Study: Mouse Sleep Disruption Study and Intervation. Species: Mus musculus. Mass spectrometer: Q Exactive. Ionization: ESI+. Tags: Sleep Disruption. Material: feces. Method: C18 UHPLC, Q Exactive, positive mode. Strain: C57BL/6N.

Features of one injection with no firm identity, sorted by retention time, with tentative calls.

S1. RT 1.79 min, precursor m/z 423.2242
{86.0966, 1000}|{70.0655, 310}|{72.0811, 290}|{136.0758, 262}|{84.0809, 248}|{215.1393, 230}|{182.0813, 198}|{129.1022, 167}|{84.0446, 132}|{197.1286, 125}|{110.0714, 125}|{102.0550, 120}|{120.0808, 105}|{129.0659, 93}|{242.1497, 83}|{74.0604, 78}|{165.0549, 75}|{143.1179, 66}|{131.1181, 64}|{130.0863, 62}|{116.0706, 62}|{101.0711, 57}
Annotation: Peaks explained: 86.0966 C5H12N+, 70.0655 C4H8N+. Tentatively Ile-Gln-Tyr, CCC(C)C(N)C(=O)NC(CCC(N)=O)C(=O)NC(Cc1ccc(O)cc1)C(=O)O or a related isomer (C20H30N4O6, [M+H]+).
Chance of each structure for C20H30N4O6 [M+H]+: Ile-Gln-Tyr, CCC(C)C(N)C(=O)NC(CCC(N)=O)C(=O)NC(Cc1ccc(O)cc1)C(=O)O: 0.22; Leu-Gln-Tyr, CC(C)CC(N)C(=O)NC(CCC(N)=O)C(=O)NC(Cc1ccc(O)cc1)C(=O)O: 0.04; not listed: 0.74

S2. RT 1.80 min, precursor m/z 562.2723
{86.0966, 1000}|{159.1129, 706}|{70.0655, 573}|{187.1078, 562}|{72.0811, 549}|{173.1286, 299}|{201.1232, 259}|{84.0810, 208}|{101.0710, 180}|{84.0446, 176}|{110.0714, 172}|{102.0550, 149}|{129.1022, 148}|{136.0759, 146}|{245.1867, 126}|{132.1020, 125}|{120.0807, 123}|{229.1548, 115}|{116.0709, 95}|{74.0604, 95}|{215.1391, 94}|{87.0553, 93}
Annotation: Main product ions: 187.1078 C8H15N2O3+, 159.1129 C7H15N2O2+, 86.0966 C5H12N+, 70.0655 C4H8N+. Tentative composition C23H40N5O11+.

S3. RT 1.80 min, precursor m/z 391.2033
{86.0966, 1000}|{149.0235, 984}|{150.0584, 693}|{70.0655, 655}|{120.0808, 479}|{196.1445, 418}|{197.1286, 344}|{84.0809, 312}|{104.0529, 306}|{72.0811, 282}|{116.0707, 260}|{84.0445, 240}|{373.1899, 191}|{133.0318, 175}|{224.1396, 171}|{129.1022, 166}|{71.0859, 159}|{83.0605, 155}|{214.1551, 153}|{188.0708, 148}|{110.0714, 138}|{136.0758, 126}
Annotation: Low-mass fragments fit 116.0707 C5H10NO2+, 86.0966 C5H12N+, 84.0809 C5H10N+, 72.0811 C4H10N+, 70.0655 C4H8N+. Formula: undetermined. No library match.

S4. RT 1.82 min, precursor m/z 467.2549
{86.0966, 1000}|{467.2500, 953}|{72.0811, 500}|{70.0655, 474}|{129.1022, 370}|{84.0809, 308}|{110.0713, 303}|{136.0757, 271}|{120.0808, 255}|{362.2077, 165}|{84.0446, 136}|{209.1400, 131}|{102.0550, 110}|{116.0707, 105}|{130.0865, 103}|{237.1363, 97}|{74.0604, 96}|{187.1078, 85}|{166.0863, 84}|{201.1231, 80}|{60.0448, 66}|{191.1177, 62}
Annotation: Low-mass fragments fit 86.0966 C5H12N+, 84.0809 C5H10N+, 84.0446 C4H6NO+, 72.0811 C4H10N+, 70.0655 C4H8N+. Tentative formulas, best first: C27H35N2O5+ 0.26. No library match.

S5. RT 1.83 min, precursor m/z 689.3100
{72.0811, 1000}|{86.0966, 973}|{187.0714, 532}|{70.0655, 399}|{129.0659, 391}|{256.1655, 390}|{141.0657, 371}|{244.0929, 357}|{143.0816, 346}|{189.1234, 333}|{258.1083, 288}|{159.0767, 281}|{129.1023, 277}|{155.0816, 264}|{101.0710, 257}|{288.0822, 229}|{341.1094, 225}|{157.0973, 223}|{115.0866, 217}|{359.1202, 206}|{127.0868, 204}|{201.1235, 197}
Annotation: Fragments: 187.0714 C7H11N2O4+, 86.0966 C5H12N+, 72.0811 C4H10N+. C27H45N8O13+; most likely C27H44N8O13 as [M+H]+. No structure assigned.

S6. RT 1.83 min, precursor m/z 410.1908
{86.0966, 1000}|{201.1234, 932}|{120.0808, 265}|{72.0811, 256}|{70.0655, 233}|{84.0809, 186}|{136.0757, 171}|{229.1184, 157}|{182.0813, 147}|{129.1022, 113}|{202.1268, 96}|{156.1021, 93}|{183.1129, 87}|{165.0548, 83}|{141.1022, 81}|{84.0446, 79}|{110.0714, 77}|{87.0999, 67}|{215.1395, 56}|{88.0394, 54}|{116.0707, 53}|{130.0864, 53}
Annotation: Fragment formulas: 201.1234 C9H17N2O3+, 86.0966 C5H12N+, 72.0811 C4H10N+. Tentatively Asp-Ile-Tyr, CCC(C)C(NC(=O)C(N)CC(=O)O)C(=O)NC(Cc1ccc(O)cc1)C(=O)O or a related isomer (C19H27N3O7, [M+H]+). Class: Polypeptides.
Chance of each structure for C19H27N3O7 [M+H]+: Asp-Ile-Tyr, CCC(C)C(NC(=O)C(N)CC(=O)O)C(=O)NC(Cc1ccc(O)cc1)C(=O)O: 0.32; Asp-Leu-Tyr, CC(C)CC(NC(=O)C(N)CC(=O)O)C(=O)NC(Cc1ccc(O)cc1)C(=O)O: 0.08; not listed: 0.60

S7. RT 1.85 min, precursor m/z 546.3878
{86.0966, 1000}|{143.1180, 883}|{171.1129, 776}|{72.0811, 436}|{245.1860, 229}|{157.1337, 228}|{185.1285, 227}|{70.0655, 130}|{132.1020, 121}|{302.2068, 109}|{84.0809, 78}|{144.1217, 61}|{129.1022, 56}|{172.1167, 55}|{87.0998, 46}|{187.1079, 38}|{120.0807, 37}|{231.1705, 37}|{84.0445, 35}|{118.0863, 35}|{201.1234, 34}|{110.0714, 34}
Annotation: Low-mass fragments fit 157.1337 C8H17N2O+, 86.0966 C5H12N+, 84.0809 C5H10N+, 72.0811 C4H10N+, 70.0655 C4H8N+. Formula: undetermined. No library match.

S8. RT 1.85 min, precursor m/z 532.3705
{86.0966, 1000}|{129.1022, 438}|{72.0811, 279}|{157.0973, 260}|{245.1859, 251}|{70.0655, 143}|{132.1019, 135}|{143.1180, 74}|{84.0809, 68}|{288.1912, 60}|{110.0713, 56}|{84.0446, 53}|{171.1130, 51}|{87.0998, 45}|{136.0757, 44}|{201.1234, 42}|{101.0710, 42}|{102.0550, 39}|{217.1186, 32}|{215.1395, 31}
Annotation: Low-mass fragments fit 157.0973 C7H13N2O2+, 86.0966 C5H12N+, 84.0809 C5H10N+, 72.0811 C4H10N+, 70.0655 C4H8N+. Formula: undetermined. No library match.

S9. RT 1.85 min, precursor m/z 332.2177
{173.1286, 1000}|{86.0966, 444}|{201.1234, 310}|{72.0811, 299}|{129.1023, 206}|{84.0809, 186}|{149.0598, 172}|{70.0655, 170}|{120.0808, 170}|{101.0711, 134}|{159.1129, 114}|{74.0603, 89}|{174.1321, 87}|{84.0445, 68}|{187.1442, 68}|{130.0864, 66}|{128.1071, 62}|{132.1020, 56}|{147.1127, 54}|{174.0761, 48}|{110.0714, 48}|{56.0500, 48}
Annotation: Main product ions: 173.1286 C8H17N2O2+, 86.0966 C5H12N+. C15H30N3O5+; most likely C15H29N3O5 as [M+H]+. No structure assigned.
Chance of each structure for C15H29N3O5 [M+H]+: Thr-Val-Leu, CC(C)CC(NC(=O)C(NC(=O)C(N)C(C)O)C(C)C)C(=O)O: 0.20; Thr-Val-Ile, CCC(C)C(NC(=O)C(NC(=O)C(N)C(C)O)C(C)C)C(=O)O: 0.14; not listed: 0.66

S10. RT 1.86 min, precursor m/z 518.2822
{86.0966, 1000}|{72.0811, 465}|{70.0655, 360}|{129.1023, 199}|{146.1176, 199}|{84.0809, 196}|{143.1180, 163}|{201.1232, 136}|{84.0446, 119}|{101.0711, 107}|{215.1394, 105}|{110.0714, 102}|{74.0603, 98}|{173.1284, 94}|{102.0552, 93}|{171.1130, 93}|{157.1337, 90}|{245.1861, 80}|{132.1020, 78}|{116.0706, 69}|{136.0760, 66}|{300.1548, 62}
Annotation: C22H40N5O9+; most likely C22H39N5O9 as [M+H]+. No structure assigned. This scan alone may not settle the call.

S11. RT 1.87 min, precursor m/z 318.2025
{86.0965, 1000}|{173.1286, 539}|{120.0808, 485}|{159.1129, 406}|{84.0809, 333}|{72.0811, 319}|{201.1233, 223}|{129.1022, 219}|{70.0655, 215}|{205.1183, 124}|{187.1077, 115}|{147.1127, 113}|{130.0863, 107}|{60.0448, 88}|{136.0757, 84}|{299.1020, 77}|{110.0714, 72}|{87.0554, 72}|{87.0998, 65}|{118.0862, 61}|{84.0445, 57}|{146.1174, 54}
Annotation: Fragment formulas: 201.1233 C9H17N2O3+, 173.1286 C8H17N2O2+, 159.1129 C7H15N2O2+, 86.0965 C5H12N+, 84.0809 C5H10N+, 72.0811 C4H10N+. Tentatively Ser-Val-Leu, CC(C)CC(NC(=O)C(NC(=O)C(N)CO)C(C)C)C(=O)O or a related isomer (C14H27N3O5, [M+H]+).
Chance of each structure for C14H27N3O5 [M+H]+: Ser-Val-Ile, CCC(C)C(NC(=O)C(NC(=O)C(N)CO)C(C)C)C(=O)O: 0.20; Ser-Val-Leu, CC(C)CC(NC(=O)C(NC(=O)C(N)CO)C(C)C)C(=O)O: 0.15; Ser-Leu-Val, CC(C)CC(NC(=O)C(N)CO)C(=O)NC(C(=O)O)C(C)C: 0.07; not listed: 0.58

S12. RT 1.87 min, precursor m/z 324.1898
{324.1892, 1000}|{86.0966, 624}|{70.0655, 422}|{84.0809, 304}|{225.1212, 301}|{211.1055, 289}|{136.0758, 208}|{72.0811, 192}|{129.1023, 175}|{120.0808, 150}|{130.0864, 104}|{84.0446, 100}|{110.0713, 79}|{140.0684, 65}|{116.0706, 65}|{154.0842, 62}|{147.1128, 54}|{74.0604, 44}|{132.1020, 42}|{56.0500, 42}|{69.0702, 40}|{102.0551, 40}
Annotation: Main product ions: 86.0966 C5H12N+, 84.0809 C5H10N+, 70.0655 C4H8N+. C14H27N3NaO4+; most likely C14H27N3O4 as [M+Na]+. No structure assigned.

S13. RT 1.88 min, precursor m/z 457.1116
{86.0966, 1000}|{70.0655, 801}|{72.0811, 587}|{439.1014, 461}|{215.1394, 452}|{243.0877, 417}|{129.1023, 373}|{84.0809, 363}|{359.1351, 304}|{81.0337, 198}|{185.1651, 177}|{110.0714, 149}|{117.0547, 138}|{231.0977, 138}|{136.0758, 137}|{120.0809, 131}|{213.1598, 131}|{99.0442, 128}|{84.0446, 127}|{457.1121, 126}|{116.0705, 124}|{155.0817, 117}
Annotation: Losses from the precursor: H2O to 439.1014, H3PO4 to 359.1351. Peaks explained: 86.0966 C5H12N+, 70.0655 C4H8N+. [M+H]+ of C17H21N4O9P; best candidate, uncertain: flavin mononucleotide, Cc1cc2nc3c(O)nc(=O)nc-3n(CC(O)C(O)C(O)COP(=O)(O)O)c2cc1C.
Chance of each structure for C17H21N4O9P [M+H]+: flavin mononucleotide, Cc1cc2nc3c(O)nc(=O)nc-3n(CC(O)C(O)C(O)COP(=O)(O)O)c2cc1C: 0.60; Cc1cc2nc3c(=O)[nH]c(=O)nc-3n(CC(O)C(OP(=O)(O)O)C(O)CO)c2cc1C: 0.14; Cc1cc2nc3c(=O)[nH]c(=O)nc-3n(CC(O)C(O)C(CO)OP(=O)(O)O)c2cc1C: 0.09; Cc1ccc2c(nc3c(=O)[nH]c(=O)nc-3n2CC(O)C(O)C(O)COP(=O)(O)O)c1C: 0.06; Cc1cc2nc3c(=O)n(P(=O)(O)O)c(=O)nc-3n(CC(O)C(O)C(O)CO)c2cc1C: 0.05; not listed: 0.06

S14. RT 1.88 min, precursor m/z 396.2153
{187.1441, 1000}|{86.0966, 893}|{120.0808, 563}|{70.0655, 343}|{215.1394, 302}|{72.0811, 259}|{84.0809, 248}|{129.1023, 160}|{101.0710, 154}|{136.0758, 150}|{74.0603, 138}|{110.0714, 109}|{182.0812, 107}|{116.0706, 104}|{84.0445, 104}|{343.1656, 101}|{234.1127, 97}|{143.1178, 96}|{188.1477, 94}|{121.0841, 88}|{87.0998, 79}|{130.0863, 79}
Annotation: C19H30N3O6+; most likely C19H29N3O6 as [M+H]+. No structure assigned. This scan alone may not settle the call.

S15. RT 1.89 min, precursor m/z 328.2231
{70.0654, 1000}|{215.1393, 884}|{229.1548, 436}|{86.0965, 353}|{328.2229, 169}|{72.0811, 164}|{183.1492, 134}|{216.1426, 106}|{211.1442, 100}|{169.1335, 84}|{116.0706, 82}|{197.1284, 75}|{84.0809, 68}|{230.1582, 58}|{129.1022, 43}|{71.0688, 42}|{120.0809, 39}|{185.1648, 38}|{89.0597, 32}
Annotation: Fragment formulas: 215.1393 C10H19N2O3+, 70.0654 C4H8N+. Tentatively CCC(C)C(NC(=O)C1CCCN1C(=O)C(N)C(C)C)C(=O)O or a related isomer (C16H29N3O4, [M+H]+). Class: Carboxylic acids and derivatives.
Chance of each structure for C16H29N3O4 [M+H]+: Ile-Pro-Val, CCC(C)C(N)C(=O)N1CCCC1C(=O)NC(C(=O)O)C(C)C: 0.28; Leu-Pro-Val, CC(C)CC(N)C(=O)N1CCCC1C(=O)NC(C(=O)O)C(C)C: 0.10; CCC(C)C(NC(=O)C1CCCN1C(=O)C(N)C(C)C)C(=O)O: 0.03; not listed: 0.59

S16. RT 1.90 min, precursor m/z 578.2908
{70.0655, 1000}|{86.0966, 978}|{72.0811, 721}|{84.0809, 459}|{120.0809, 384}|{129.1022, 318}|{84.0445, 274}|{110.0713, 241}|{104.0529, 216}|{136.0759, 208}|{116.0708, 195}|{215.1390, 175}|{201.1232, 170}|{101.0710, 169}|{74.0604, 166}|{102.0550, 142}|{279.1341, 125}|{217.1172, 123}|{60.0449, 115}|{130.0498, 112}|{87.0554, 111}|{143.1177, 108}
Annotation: C24H41N7NaO8+; most likely C24H41N7O8 as [M+Na]+. No structure assigned. This ion alone may not settle the call.

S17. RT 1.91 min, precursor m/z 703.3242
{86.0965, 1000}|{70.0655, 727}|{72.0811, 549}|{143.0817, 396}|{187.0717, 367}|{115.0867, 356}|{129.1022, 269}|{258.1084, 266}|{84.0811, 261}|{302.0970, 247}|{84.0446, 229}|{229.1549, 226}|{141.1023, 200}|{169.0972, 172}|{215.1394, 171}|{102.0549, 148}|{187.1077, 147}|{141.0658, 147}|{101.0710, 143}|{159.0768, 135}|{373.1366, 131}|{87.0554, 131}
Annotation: Low-mass fragments fit 143.0817 C6H11N2O2+, 115.0867 C5H11N2O+, 86.0965 C5H12N+, 72.0811 C4H10N+, 70.0655 C4H8N+. Tentative formulas, best first: C27H51N4O17+ 0.33. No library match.

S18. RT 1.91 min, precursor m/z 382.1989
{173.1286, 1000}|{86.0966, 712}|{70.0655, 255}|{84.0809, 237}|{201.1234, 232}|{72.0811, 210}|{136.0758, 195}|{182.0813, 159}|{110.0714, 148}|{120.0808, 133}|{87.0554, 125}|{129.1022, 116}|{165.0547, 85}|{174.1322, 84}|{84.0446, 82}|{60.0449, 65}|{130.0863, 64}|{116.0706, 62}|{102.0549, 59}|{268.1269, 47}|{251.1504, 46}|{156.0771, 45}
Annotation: Peaks explained: 173.1286 C8H17N2O2+, 86.0966 C5H12N+, 84.0809 C5H10N+, 70.0655 C4H8N+. C18H28N3O6+; most likely C18H27N3O6 as [M+H]+. No structure assigned. Class: Polypeptides.
Chance of each structure for C18H27N3O6 [M+H]+: Ser-Leu-Tyr, CC(C)CC(NC(=O)C(N)CO)C(=O)NC(Cc1ccc(O)cc1)C(=O)O: 0.30; Ser-Ile-Tyr, CCC(C)C(NC(=O)C(N)CO)C(=O)NC(Cc1ccc(O)cc1)C(=O)O: 0.12; not listed: 0.58

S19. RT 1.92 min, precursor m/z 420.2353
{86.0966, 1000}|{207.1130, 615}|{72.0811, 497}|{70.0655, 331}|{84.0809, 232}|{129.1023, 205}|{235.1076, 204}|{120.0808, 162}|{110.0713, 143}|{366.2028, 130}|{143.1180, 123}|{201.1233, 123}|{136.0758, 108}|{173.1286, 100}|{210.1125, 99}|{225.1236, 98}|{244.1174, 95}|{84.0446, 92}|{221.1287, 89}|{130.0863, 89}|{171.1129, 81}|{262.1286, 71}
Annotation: Losses from the precursor: 3 H2O to 366.2028. Low-mass fragments fit 143.1180 C7H15N2O+, 86.0966 C5H12N+, 84.0809 C5H10N+, 72.0811 C4H10N+, 70.0655 C4H8N+. Formula: undetermined. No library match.

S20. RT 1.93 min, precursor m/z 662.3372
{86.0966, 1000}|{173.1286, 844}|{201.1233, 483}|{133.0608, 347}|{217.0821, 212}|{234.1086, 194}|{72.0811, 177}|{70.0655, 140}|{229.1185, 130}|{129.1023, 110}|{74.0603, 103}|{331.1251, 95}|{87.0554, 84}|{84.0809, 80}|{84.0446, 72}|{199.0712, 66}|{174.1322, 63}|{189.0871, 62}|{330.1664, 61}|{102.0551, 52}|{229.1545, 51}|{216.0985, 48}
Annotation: Fragment formulas: 201.1233 C9H17N2O3+, 173.1286 C8H17N2O2+, 86.0966 C5H12N+. Tentative composition C27H48N7O12+.

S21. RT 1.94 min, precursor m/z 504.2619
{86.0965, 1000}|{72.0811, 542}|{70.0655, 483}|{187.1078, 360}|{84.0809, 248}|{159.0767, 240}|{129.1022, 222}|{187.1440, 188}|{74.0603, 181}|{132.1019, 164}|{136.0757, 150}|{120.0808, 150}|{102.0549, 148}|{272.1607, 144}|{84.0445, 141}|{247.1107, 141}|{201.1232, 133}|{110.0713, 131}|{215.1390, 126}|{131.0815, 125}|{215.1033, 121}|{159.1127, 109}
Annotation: Low-mass fragments fit 159.0767 C6H11N2O3+, 86.0965 C5H12N+, 84.0809 C5H10N+, 72.0811 C4H10N+, 70.0655 C4H8N+. Formula: undetermined. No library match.

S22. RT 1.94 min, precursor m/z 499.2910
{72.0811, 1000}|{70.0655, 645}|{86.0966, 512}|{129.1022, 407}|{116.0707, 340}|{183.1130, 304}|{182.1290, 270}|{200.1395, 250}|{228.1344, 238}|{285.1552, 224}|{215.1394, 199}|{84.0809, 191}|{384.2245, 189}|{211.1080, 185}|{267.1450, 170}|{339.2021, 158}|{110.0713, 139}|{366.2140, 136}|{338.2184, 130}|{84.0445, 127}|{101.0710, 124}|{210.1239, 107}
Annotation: Fragment formulas: 183.1130 C9H15N2O2+, 182.1290 C9H16N3O+, 116.0707 C5H10NO2+, 86.0966 C5H12N+, 72.0811 C4H10N+, 70.0655 C4H8N+. C22H39N6O7+; most likely C22H38N6O7 as [M+H]+. No structure assigned. Class: Polypeptides.
Chance of each structure for C22H38N6O7 [M+H]+: CC(C)C(NC(=O)C(N)CCC(N)=O)C(=O)NCC(=O)NC(C(=O)N1CCCC1C(=O)O)C(C)C (in silico): 0.12; not listed: 0.88
